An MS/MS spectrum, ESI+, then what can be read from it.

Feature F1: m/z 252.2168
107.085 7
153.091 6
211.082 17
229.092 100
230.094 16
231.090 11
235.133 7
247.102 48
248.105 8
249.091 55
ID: Unknown. Eluted at 183 s.

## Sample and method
Sample origin: Homo sapiens
MS platform: Q Exactive
Study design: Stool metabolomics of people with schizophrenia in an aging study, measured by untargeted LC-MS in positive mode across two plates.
Sample metadata: method: positive mode, Q Exactive; material: stool; clinical group: schizophrenia
Title: Schizophrenia and aging study
Tags: Metabolomics, Stool, LC/MS
Repository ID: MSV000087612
